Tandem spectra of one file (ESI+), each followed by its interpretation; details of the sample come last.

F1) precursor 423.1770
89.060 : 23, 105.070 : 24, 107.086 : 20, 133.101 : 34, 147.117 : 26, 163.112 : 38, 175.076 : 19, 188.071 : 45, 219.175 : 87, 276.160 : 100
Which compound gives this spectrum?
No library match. Candidate ion formulas, none certain: C20H27N2O8+ (92% of fragment height). By mass alone: 163.112 C11H15O+, 147.117 C11H15+, 133.101 C10H13+, 107.086 C8H11+, 105.070 C8H9+, 89.060 C4H9O2+. Often a marker: 89.060 (polyethylene glycol unit); isomers are possible. Observed at 8.8 min.

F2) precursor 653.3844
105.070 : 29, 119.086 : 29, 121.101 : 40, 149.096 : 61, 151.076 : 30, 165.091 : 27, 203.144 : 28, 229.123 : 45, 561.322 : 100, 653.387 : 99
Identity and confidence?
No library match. Candidate ion formulas, none certain: C42H53O6+ (96% of fragment height). Top candidate: [M+H]+ of C42H52O6. Under C42H53O6+: fragments: 561.322 C35H45O6+, 229.123 C15H17O2+, 203.144 C14H19O+, 165.091 C10H13O2+, 151.076 C9H11O2+, 149.096 C10H13O+, 121.101 C9H13+, 119.086 C9H11+, 105.070 C8H9+. Observed at 10.3 min.

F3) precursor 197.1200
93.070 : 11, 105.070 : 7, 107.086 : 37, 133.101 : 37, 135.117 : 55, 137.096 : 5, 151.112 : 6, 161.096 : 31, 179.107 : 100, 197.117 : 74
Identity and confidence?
C11H17O3+; most likely C11H16O3 as [M+H]+. No structure assigned. Confidence 0.86. Observed at 9.1 min.
Annotated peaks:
197.117 = C11H17O3+ (precursor)
179.107 = C11H15O2+ (loss of H2O)
161.096 = C11H13O+ (loss of 2 H2O)
151.112 = C10H15O+ (loss of CH2O2)
137.096 = C9H13O+ (loss of C2H4O2)
135.117 = C10H15+ (loss of CH2O3)
133.101 = C10H13+ (loss of CH2O2 + H2O)
107.086 = C8H11+ (loss of C3H6O3)
105.070 = C8H9+ (loss of C3H8O3)
93.070 = C7H9+
Ranked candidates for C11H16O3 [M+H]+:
Loliolide, CC1(C)CC(O)CC2(C)OC(=O)C=C12, p=29%
none of these, p=71%

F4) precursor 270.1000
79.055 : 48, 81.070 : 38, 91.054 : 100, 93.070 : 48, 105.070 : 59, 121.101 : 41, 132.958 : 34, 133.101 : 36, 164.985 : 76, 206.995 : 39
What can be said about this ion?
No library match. No confident formula. By mass alone: 133.101 C10H13+, 121.101 C9H13+, 105.070 C8H9+, 93.070 C7H9+, 91.054 C7H7+, 81.070 C6H9+, 79.055 C6H7+. Often a marker: 91.054 (benzyl or tropylium); isomers are possible. Observed at 9.3 min.

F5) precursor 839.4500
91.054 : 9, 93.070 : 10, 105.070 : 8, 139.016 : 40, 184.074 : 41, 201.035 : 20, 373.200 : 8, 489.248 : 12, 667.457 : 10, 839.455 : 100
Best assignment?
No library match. No confident formula. By mass alone: 105.070 C8H9+, 93.070 C7H9+, 91.054 C7H7+. Often a marker: 91.054 (benzyl or tropylium); isomers are possible. Observed at 10.5 min.

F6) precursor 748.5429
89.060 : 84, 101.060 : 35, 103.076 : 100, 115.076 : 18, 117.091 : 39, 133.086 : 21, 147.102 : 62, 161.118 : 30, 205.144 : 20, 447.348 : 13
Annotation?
C36H78NO14+; most likely C36H74O14 as [M+NH4]+. No structure assigned. Confidence 0.77. Observed at 9.0 min.
Annotated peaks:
205.144 = C10H21O4+
161.118 = C8H17O3+
147.102 = C7H15O3+
133.086 = C6H13O3+
117.091 = C6H13O2+
115.076 = C6H11O2+
103.076 = C5H11O2+
101.060 = C5H9O2+
89.060 = C4H9O2+

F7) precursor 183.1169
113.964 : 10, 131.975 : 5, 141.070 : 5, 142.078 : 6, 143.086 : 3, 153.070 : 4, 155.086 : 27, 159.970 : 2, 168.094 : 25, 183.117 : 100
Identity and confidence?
Ion formula probably C14H15+. Possibly formed in the source. Confidence 0.79. Observed at 9.0 min.
Annotated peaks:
183.117 = C14H15+ (precursor)
168.094 = C13H12+•
155.086 = C12H11+ (loss of C2H4)
153.070 = C12H9+ (loss of C2H6)
143.086 = C11H11+ (loss of C3H4)
142.078 = C11H10+•
141.070 = C11H9+ (loss of C3H6)

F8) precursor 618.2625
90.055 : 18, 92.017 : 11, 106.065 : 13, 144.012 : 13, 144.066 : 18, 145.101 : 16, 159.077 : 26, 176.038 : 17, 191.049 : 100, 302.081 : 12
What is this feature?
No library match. No confident formula. By mass alone: 159.077 C6H11N2O3+, 145.101 C11H13+, 144.066 C6H10NO3+, 106.065 C7H8N+, 90.055 C3H8NO2+. Observed at 8.8 min.

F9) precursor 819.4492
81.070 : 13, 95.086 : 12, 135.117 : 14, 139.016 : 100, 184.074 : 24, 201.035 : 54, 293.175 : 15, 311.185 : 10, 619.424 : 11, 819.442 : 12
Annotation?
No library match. No confident formula. By mass alone: 135.117 C10H15+, 95.086 C7H11+, 81.070 C6H9+. Observed at 10.3 min.

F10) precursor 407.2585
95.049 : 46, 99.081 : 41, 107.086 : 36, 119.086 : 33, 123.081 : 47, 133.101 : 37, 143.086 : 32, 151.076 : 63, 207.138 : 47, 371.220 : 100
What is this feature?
Composition C27H35O3+; not identified further. Confidence 0.98. Observed at 10.1 min.
Annotated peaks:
207.138 = C13H19O2+
151.076 = C9H11O2+
143.086 = C11H11+
133.101 = C10H13+
123.081 = C8H11O+
119.086 = C9H11+
107.086 = C8H11+
99.081 = C6H11O+
95.049 = C6H7O+

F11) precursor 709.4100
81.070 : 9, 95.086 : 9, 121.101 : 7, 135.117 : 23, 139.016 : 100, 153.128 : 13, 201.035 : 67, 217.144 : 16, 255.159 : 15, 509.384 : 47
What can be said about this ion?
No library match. No confident formula. By mass alone: 153.128 C10H17O+, 135.117 C10H15+, 121.101 C9H13+, 95.086 C7H11+, 81.070 C6H9+. Observed at 10.5 min.

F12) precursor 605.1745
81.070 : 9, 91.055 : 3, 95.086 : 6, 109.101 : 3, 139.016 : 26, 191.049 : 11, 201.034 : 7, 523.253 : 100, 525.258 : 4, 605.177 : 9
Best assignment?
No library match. No confident formula. By mass alone: 95.086 C7H11+, 81.070 C6H9+. Observed at 8.2 min.

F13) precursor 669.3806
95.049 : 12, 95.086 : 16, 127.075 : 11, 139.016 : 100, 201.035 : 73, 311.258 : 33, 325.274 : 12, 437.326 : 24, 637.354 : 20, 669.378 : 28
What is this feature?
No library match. No confident formula. Losses from the precursor: CH4O to 637.354. By mass alone: 127.075 C7H11O2+, 95.086 C7H11+, 95.049 C6H7O+. Observed at 10.5 min.

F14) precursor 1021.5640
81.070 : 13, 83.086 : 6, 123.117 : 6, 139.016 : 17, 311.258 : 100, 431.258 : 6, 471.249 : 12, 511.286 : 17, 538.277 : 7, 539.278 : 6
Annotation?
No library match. No confident formula. By mass alone: 123.117 C9H15+, 83.086 C6H11+, 81.070 C6H9+. Observed at 9.9 min.

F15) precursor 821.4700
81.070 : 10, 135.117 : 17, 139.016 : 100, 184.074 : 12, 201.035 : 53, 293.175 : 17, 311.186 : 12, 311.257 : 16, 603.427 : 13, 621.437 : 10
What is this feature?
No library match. No confident formula. By mass alone: 135.117 C10H15+, 81.070 C6H9+. Observed at 10.5 min.

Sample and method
Sample origin: Pseudo-nitzschia hasleana
MS platform: Q-Exactive
Preparation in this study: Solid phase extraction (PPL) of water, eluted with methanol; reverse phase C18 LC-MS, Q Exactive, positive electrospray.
Extract: unfiltered
Material: culture dissolved organic matter
Dataset: Pseudonitzschia Metabolomes
Keywords: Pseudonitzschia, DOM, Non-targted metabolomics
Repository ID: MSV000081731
